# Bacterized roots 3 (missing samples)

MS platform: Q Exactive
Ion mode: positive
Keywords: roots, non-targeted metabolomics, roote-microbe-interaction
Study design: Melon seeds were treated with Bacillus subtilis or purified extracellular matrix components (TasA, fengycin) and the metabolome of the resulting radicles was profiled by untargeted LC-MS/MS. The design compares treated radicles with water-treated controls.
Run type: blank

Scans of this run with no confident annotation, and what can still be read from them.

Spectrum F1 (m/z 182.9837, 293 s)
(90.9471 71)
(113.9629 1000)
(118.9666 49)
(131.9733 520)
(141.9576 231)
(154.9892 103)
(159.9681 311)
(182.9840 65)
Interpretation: Reads as inorganic or metal-containing ion.

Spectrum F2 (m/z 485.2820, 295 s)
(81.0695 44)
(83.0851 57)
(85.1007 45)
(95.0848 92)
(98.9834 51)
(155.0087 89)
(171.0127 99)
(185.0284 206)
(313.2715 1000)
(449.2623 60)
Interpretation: Peaks explained: 449.2623 C22H42O7P+, 313.2715 C19H37O3+, 155.0087 C3H8O5P+, 98.9834 H4O4P+, 95.0848 C7H11+, 83.0851 C6H11+. A weak lead: LPG 16:0, C22H45O9P, [M+H]+.

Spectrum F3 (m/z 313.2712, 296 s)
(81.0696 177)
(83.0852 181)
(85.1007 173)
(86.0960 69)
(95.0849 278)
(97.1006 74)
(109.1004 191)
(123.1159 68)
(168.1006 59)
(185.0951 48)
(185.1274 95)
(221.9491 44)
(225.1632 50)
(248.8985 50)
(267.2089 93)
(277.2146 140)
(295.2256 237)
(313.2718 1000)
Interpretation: Small ions: 109.1004 C8H13+, 95.0849 C7H11+, 85.1007 C6H13+, 83.0852 C6H11+, 81.0696 C6H9+.

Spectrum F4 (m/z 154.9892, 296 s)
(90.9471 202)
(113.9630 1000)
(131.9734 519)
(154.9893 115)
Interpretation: Likely iron adduct ion: FeC4H7N2O+.

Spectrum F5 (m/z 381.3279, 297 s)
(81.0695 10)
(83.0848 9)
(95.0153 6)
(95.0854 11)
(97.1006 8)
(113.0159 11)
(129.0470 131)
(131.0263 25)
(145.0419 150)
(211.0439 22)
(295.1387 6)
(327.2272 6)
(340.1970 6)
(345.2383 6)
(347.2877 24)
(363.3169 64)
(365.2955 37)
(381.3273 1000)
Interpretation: Precursor loses H2O to 363.3169. Small ions: 97.1006 C7H13+, 95.0854 C7H11+, 83.0848 C6H11+, 81.0695 C6H9+.

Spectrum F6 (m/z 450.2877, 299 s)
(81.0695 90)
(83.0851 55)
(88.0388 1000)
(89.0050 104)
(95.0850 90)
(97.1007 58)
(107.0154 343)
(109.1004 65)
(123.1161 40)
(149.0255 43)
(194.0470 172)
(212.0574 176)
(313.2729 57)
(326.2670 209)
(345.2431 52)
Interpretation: Assigned ions: 326.2670 C19H36NO3+, 107.0154 C3H7O2S+, 88.0388 C3H6NO2+. Ion formula probably C22H44NO6S+.

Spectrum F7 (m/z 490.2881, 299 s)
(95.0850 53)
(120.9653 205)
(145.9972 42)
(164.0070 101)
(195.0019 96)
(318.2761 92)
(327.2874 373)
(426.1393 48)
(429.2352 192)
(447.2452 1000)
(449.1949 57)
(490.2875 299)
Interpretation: Peaks explained: 447.2452 C20H41NaO7P+, 327.2874 C20H39O3+. A weak lead: LPE 17:0, C22H46NO7P, [M+Na]+.

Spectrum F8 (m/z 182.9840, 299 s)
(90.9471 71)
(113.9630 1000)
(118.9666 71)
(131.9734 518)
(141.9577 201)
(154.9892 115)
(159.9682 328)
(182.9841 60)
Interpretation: Reads as inorganic or metal-containing ion.

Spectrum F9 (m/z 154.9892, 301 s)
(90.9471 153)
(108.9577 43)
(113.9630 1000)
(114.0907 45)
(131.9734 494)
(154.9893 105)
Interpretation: Reads as inorganic or metal-containing ion.

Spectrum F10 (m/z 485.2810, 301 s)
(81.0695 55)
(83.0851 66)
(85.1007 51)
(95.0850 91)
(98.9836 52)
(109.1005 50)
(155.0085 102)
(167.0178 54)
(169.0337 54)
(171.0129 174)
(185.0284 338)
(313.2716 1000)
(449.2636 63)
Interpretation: Small ions: 95.0850 C7H11+, 85.1007 C6H13+, 83.0851 C6H11+, 81.0695 C6H9+.

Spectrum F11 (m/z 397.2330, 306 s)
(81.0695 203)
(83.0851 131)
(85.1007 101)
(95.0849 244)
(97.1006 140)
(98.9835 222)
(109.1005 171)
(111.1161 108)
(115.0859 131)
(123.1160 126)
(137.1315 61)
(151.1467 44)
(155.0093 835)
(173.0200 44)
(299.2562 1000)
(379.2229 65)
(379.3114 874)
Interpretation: Precursor loses H3PO4 to 299.2562. Main product ions: 299.2562 C18H35O3+, 155.0093 C3H8O5P+, 109.1005 C8H13+, 98.9835 H4O4P+, 95.0849 C7H11+, 81.0695 C6H9+. Probably LPA 15:0, C18H37O7P, as [M+H]+.

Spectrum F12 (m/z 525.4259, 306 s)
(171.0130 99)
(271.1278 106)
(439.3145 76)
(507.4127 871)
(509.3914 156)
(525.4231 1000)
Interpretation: Formula candidates: C33H58NaO3+ 0.08.

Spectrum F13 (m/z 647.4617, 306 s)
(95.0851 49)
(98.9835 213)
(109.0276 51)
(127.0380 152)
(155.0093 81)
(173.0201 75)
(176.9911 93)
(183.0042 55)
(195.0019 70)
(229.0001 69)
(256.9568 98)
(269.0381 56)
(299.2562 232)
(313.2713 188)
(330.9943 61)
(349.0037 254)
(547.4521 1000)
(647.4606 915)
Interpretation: Small ions: 127.0380 C6H7O3+, 109.0276 C6H5O2+.

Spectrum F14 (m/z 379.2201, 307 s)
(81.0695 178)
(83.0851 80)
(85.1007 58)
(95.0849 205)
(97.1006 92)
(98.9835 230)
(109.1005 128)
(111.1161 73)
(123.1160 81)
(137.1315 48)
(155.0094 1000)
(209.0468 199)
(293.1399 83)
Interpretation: Small ions: 123.1160 C9H15+, 109.1005 C8H13+, 97.1006 C7H13+, 95.0849 C7H11+, 81.0695 C6H9+.

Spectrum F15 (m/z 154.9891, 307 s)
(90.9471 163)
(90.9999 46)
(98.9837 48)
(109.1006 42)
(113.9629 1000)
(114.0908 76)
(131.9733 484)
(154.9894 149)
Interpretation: Reads as inorganic or metal-containing ion.

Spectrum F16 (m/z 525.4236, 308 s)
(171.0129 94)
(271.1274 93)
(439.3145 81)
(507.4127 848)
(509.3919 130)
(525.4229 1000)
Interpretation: Precursor loses H2O to 507.4127. Formula candidates: C30H57N2O5+ 0.75. If right, neutral C30H56N2O5, [M+H]+. Under C30H57N2O5+: fragment formulas: 509.3919 C29H53N2O5+, 507.4127 C30H55N2O4+, 271.1274 C12H19N2O5+.

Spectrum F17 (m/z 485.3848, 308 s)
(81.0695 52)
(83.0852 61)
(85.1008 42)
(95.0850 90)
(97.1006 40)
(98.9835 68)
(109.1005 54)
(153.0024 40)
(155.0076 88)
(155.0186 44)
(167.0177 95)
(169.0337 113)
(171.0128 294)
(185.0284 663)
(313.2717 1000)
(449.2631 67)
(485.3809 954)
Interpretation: Small ions: 109.1005 C8H13+, 95.0850 C7H11+, 83.0852 C6H11+, 81.0695 C6H9+.

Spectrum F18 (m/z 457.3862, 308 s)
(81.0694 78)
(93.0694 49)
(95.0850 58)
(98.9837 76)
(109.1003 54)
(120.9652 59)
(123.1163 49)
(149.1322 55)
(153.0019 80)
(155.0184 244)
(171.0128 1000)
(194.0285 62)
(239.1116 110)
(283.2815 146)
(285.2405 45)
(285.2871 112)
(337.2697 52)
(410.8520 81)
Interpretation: Small ions: 109.1003 C8H13+, 95.0850 C7H11+, 81.0694 C6H9+.

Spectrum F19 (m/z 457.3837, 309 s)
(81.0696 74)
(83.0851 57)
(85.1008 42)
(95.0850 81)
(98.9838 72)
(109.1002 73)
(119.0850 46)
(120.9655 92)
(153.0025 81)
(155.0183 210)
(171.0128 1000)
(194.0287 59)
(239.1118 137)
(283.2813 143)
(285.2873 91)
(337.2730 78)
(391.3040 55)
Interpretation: Small ions: 109.1002 C8H13+, 95.0850 C7H11+, 83.0851 C6H11+, 81.0696 C6H9+.

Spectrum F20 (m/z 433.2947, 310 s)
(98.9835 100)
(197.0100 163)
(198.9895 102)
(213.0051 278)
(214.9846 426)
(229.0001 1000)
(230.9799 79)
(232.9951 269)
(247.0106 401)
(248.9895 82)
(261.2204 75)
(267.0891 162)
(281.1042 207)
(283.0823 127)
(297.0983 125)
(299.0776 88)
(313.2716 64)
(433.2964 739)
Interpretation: Unassigned.

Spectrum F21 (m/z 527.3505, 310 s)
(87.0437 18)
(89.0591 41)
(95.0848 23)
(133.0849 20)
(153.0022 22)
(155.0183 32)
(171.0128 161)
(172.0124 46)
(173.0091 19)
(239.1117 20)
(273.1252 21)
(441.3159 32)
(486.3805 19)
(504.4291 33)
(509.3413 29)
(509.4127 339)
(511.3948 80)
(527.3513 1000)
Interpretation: Small ions: 133.0849 C6H13O3+, 95.0848 C7H11+, 89.0591 C4H9O2+, 87.0437 C4H7O2+.

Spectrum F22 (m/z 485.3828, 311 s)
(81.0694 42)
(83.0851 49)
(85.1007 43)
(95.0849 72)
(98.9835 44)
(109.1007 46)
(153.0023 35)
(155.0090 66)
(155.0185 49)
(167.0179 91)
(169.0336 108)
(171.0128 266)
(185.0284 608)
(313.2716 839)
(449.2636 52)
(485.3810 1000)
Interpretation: Small ions: 109.1007 C8H13+, 95.0849 C7H11+, 85.1007 C6H13+, 83.0851 C6H11+, 81.0694 C6H9+.

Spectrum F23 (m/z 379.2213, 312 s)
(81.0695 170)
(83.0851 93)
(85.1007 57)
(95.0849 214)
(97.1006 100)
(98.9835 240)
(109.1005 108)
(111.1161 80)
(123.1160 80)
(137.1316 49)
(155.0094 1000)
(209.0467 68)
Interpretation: Ion formula probably C18H36O6P+. This ion alone may not settle the call.

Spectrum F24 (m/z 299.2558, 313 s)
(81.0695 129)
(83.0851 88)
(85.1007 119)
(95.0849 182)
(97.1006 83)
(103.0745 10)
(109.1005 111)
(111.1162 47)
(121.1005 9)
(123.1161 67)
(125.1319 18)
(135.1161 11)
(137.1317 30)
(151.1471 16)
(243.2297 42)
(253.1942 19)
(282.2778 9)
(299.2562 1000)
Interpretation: Main product ions: 95.0849 C7H11+, 81.0695 C6H9+. A weak lead: MG 15:0, C18H36O4, [M+H-H2O]+.

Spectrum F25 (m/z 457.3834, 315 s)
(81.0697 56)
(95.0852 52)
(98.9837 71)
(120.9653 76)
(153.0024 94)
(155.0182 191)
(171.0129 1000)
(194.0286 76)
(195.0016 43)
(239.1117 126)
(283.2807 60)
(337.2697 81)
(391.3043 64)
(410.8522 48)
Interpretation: Small ions: 95.0852 C7H11+, 81.0697 C6H9+.
